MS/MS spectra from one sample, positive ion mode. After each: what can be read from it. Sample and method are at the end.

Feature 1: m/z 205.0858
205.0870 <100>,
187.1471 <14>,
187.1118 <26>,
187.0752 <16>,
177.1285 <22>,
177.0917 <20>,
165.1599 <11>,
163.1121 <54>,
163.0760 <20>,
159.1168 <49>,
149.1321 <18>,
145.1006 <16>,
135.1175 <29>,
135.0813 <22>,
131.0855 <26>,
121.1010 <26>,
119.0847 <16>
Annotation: The ion is C12H13O3+. This scan alone may not settle the call. Eluted at 23.1 min.

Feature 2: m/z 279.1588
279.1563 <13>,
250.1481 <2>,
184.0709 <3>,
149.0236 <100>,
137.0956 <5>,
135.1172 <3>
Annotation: C16H23O4+; most likely C16H22O4 as [M+H]+. No structure assigned. Likely class: Benzene and substituted derivatives. Eluted at 23.0 min.
Assigned peaks: m/z 137.0956 C9H13O+ loss of C7H10O3; m/z 149.0236 C8H5O3+ loss of C8H18O; m/z 279.1563 C16H23O4+ precursor
Structure candidates for C16H22O4 [M+H]+, most likely first: Dibutyl phthalate, CCCCOC(=O)c1ccccc1C(=O)OCCCC: 30%; Octyl hydrogen phthalate, CCCCCCCCOC(=O)c1ccccc1C(=O)O: 6%; Diisobutyl phthalate, CC(C)COC(=O)c1ccccc1C(=O)OCC(C)C: 6%; Butyl isobutyl phthalate, CCCCOC(=O)c1ccccc1C(=O)OCC(C)C: 3%; something else: 55%

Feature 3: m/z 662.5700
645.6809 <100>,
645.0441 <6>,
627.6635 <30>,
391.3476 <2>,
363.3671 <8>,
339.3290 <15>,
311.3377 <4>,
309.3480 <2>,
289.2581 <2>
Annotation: The ion is C41H76NO5+. This scan alone may not settle the call. Much of the strong signal is not assigned to this ion. Eluted at 23.0 min.

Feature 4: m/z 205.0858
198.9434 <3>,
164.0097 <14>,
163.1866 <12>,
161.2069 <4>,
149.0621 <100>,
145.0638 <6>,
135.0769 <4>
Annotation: The ion is C12H13O3+. This scan alone may not settle the call. Much of the strong signal is not assigned to this ion. Eluted at 23.0 min.

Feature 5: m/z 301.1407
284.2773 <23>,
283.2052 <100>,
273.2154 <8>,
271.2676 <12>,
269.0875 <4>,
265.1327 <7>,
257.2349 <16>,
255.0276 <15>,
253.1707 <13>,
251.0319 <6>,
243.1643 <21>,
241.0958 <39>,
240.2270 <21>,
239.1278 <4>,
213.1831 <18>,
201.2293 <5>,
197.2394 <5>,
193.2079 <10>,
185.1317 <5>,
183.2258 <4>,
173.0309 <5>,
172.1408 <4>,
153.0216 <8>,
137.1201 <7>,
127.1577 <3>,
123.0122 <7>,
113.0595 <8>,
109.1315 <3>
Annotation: The ion is C16H22NaO4+. Another ion of the same compound would help confirm this. Much of the strong signal is not assigned to this ion. Eluted at 23.2 min.

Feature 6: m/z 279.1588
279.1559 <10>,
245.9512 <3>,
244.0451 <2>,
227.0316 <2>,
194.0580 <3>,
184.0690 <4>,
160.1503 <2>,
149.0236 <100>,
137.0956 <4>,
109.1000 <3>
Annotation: [M+H]+ of C16H22O4; a weak lead is Dibutyl phthalate, CCCCOC(=O)c1ccccc1C(=O)OCCCC or something close to it. Likely class: Benzene and substituted derivatives. Eluted at 23.3 min.
Assigned peaks: m/z 149.0236 C8H5O3+ loss of C8H18O
Structure candidates for C16H22O4 [M+H]+, most likely first: Dibutyl phthalate, CCCCOC(=O)c1ccccc1C(=O)OCCCC: 51%; Diisobutyl phthalate, CC(C)COC(=O)c1ccccc1C(=O)OCC(C)C: 7%; MEHP, CCCCC(CC)COC(=O)c1ccccc1C(=O)O: 5%; something else: 37%

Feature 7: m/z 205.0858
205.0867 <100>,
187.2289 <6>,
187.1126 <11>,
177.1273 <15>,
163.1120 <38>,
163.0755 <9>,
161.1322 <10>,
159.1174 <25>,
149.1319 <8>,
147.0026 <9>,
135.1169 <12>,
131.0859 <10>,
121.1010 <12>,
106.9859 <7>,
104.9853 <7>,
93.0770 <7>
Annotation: The ion is C12H13O3+. This scan alone may not settle the call. Eluted at 23.0 min.

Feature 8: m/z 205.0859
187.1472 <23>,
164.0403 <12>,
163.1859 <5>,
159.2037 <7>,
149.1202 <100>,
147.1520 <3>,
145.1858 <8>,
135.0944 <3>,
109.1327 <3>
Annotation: Ion formula probably C12H13O3+. This scan alone may not settle the call. Much of the strong signal is not assigned to this ion. Eluted at 22.9 min.

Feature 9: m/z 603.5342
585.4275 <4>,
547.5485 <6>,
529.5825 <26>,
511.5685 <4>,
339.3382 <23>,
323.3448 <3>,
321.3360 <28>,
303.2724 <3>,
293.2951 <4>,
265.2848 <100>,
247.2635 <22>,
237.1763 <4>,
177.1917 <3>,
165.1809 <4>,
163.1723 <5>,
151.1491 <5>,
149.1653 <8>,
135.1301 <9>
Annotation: Ion formula probably C39H71O4+. Much of the strong signal is not assigned to this ion. Eluted at 23.5 min.

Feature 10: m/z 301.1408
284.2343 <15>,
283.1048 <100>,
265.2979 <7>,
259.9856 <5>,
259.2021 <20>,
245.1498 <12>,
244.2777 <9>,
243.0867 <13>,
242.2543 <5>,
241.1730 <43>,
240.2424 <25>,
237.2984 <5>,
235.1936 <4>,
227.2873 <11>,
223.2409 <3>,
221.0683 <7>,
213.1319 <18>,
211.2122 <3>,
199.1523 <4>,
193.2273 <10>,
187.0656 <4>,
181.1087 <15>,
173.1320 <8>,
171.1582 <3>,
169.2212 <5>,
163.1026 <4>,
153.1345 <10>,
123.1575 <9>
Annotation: The ion is C16H22NaO4+. Another ion of the same compound would help confirm this. Much of the strong signal is not assigned to this ion. Eluted at 22.9 min.

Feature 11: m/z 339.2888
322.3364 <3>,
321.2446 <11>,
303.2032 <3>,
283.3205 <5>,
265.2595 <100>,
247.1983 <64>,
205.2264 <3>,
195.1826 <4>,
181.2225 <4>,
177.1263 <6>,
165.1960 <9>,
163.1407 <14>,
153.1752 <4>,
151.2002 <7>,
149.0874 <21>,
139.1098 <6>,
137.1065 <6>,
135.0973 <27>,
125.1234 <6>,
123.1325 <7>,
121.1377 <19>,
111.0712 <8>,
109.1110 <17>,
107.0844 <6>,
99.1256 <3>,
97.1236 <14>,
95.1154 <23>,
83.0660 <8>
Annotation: Ion formula probably C21H39O3+. This scan alone may not settle the call. Much of the strong signal is not assigned to this ion. Eluted at 23.6 min.

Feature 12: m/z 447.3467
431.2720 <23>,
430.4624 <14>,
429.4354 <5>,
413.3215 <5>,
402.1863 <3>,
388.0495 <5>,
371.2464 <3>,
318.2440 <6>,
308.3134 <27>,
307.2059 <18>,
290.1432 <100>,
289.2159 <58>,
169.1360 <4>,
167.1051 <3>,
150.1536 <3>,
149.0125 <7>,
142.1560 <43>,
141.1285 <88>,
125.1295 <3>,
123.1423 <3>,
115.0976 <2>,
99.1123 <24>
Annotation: Ion formula probably C28H47O4+. Much of the strong signal is not assigned to this ion. Eluted at 23.3 min.

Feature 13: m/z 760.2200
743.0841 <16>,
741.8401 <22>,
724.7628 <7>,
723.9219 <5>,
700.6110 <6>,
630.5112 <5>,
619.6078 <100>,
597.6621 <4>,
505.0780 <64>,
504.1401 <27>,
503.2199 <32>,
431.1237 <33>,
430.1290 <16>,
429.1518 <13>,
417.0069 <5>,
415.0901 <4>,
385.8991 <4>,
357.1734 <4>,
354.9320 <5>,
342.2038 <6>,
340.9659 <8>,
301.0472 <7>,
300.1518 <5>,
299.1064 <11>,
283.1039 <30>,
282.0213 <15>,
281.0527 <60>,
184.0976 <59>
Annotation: Reads as siloxane background ion. This scan alone may not settle the call. Eluted at 23.1 min.

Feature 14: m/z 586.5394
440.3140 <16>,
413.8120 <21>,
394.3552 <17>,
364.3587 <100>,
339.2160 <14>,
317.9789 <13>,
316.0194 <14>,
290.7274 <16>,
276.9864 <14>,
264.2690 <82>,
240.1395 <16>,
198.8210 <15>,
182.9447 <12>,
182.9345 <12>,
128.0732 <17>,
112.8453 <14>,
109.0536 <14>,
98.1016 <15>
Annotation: Ion formula probably C35H72NO5+. Eluted at 23.4 min.

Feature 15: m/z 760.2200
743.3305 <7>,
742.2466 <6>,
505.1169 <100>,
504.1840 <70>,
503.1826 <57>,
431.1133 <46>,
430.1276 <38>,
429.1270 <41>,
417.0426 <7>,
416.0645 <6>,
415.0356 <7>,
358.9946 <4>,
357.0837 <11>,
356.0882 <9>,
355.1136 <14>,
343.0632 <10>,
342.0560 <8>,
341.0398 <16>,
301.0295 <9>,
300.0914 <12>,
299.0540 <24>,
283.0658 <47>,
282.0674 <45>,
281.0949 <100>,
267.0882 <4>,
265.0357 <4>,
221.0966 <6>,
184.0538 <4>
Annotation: Reads as siloxane background ion. This scan alone may not settle the call. Eluted at 22.9 min.

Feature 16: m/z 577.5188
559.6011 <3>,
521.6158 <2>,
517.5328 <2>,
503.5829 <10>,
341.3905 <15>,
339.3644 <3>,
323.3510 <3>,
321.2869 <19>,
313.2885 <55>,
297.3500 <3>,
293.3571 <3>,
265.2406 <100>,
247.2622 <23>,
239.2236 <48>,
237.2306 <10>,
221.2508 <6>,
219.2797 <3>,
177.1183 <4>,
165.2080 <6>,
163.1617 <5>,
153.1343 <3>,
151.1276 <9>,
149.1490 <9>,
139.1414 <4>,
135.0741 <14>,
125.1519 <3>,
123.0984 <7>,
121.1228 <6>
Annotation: Ion formula probably C37H69O4+. This scan alone may not settle the call. Eluted at 23.5 min.

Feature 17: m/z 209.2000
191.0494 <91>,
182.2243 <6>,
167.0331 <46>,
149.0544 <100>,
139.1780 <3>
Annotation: Reads as siloxane background ion. This scan alone may not settle the call. Eluted at 23.3 min.

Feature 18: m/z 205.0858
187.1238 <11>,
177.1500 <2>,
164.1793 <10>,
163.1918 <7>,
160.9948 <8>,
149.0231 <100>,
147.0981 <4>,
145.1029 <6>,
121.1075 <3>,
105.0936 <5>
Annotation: C12H13O3+; most likely C12H12O3 as [M+H]+. No structure assigned. Eluted at 23.2 min.
Assigned peaks: m/z 149.0231 C8H5O3+ loss of C4H8

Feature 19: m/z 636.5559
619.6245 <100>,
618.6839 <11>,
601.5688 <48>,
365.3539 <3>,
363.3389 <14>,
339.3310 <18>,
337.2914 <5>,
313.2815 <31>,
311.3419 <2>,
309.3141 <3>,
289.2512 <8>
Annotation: Ion formula probably C39H74NO5+. This scan alone may not settle the call. Much of the strong signal is not assigned to this ion. Eluted at 23.0 min.

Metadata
Sample origin: Homo sapiens
MS platform: LTQ Orbitrap Velos
Material: hepatocarcinoma cell line cells
Method: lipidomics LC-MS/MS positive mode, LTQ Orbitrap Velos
Treatment: Ebola virus infection
Extract: chloroform/methanol lipid phase (MPLEx)
Time: 8 h
Study: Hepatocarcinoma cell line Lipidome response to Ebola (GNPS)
Keywords: omics, lipidomics, Ebola
Repository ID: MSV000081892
